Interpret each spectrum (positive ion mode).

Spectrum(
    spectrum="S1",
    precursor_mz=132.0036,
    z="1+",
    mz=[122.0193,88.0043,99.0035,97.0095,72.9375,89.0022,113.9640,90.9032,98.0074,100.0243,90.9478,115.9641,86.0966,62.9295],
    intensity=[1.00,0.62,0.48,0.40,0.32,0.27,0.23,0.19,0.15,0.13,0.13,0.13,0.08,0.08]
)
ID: No annotation. Retention 356 s.

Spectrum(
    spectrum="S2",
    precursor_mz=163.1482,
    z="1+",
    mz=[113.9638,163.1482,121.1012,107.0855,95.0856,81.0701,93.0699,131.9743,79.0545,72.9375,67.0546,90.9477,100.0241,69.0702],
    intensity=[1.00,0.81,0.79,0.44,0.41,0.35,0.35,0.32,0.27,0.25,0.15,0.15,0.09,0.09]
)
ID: Ion formula C12H19+; adduct and structure open. Retention 357 s.
Fragment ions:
  163.1482: C12H19+ precursor
  121.1012: C9H13+ (loss of C3H6)
  107.0855: C8H11+ (loss of C4H8)
  95.0856: C7H11+ (loss of C5H8)
  93.0699: C7H9+ (loss of C5H10)
  81.0701: C6H9+ (loss of C6H10)
  79.0545: C6H7+ (loss of C6H12)
  69.0702: C5H9+ (loss of C7H10)
  67.0546: C5H7+ (loss of C7H12)

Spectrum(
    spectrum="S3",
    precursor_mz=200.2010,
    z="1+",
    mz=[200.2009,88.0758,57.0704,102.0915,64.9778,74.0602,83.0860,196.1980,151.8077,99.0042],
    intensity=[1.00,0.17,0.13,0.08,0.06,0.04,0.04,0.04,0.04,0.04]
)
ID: [M+H]+ of C12H25NO; probably Dodecanamide, CCCCCCCCCCCC(N)=O or a near isomer. Retention 359 s.
Ranked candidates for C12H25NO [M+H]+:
  Dodecanamide, CCCCCCCCCCCC(N)=O, p=77%
  other, p=23%
Fragment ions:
  200.2009: C12H26NO+ precursor
  102.0915: C5H12NO+ (loss of C7H14)
  88.0758: C4H10NO+
  83.0860: C6H11+
  74.0602: C3H8NO+
  57.0704: C4H9+

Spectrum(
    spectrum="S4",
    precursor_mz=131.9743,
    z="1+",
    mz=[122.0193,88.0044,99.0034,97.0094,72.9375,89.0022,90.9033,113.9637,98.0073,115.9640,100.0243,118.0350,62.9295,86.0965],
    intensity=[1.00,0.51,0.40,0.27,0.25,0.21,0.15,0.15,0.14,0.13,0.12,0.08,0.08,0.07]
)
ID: Likely inorganic or metal-containing ion. A better scan would help confirm this. Retention 363 s.

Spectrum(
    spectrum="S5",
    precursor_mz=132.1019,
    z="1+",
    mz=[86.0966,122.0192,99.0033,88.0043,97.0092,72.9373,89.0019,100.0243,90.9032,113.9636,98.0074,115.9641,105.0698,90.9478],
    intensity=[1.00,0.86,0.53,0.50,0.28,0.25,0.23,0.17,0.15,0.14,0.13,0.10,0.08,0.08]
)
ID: [M+H]+ of C6H13NO2; a weak lead is Leucine, CC(C)CC(N)C(=O)O or something close to it. Some main peaks are unassigned, so the spectrum may be mixed. Retention 366 s.

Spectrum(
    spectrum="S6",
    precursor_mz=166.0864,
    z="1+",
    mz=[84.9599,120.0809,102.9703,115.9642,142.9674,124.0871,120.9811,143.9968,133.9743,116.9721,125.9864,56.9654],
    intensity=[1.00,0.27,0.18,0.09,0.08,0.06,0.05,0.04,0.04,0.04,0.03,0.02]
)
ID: Ion formula C9H12NO2+; adduct and structure open. Some main peaks are unassigned, so the spectrum may be mixed. Retention 368 s.

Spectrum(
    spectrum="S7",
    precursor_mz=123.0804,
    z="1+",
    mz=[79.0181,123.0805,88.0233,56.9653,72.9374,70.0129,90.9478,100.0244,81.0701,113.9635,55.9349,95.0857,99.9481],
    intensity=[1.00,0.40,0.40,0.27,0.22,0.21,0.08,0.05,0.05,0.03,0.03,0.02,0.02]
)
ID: Likely formula C8H10O ([M+H]+, ion C8H11O+). Retention 369 s.

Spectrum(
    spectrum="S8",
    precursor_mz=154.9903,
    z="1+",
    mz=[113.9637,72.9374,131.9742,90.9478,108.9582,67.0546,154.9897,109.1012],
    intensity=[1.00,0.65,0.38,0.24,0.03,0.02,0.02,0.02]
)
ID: Likely inorganic or metal-containing ion. Retention 370 s.

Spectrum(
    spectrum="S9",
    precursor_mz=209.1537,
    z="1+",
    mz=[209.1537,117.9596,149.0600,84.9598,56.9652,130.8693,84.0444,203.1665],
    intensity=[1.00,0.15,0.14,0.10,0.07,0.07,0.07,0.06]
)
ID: Likely formula C13H20O2 ([M+H]+, ion C13H21O2+). Retention 375 s.

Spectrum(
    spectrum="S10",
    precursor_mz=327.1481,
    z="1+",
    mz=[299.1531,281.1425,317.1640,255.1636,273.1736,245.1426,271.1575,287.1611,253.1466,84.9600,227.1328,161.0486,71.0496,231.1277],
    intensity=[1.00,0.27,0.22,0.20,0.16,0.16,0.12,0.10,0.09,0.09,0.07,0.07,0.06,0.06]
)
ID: Likely calcium adduct ion: CaC15H27O5+. Retention 376 s.

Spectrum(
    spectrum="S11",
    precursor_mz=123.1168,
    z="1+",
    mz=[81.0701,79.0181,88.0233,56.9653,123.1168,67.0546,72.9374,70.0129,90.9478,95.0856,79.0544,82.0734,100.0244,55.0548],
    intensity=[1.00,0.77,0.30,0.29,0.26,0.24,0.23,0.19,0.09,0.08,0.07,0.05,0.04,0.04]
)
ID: Ion formula C9H15+; adduct and structure open. Retention 376 s.

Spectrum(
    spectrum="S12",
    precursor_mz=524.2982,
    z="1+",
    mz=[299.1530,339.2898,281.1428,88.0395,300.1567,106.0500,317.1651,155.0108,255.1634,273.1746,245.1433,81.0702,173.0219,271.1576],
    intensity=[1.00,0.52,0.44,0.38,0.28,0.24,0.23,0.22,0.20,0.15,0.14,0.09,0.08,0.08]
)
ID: Ion formula C24H47NO9P+; adduct and structure open. Retention 377 s.

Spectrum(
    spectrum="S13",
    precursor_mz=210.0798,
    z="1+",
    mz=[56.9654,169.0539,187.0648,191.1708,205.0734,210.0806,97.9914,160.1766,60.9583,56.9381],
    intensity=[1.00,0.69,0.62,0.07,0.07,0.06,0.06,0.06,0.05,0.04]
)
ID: Likely calcium adduct ion: CaC9H16NO2+. Retention 378 s.

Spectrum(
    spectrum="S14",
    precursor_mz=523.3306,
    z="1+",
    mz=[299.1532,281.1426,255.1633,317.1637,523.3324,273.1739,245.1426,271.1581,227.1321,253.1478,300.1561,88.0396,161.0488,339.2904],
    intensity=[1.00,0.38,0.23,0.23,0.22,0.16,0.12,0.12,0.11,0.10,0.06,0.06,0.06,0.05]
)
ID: Small ions: 88.0396 C3H6NO2+. Ranked ion formulas (unconfirmed): C27H47N4O4S+ (score 0.13, explains 93%). Retention 378 s.

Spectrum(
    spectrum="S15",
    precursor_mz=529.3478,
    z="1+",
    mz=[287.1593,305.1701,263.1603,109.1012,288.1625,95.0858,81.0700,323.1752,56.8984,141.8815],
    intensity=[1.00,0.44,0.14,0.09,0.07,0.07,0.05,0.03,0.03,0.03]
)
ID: Small ions: 109.1012 C8H13+, 95.0858 C7H11+, 81.0700 C6H9+. Retention 379 s.

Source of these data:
Source: Pseudomonas psychrophila
Mass spectrometer: Q Exactive
Preparation in this study: Bacterial SPE extracts; C18 reversed-phase UHPLC, Thermo Q Exactive, positive polarity LC-MS/MS.
Method: C18 RP, positive, Q Exactive
Title: Pseudomonas psychrophila strain JB418 W and M
MassIVE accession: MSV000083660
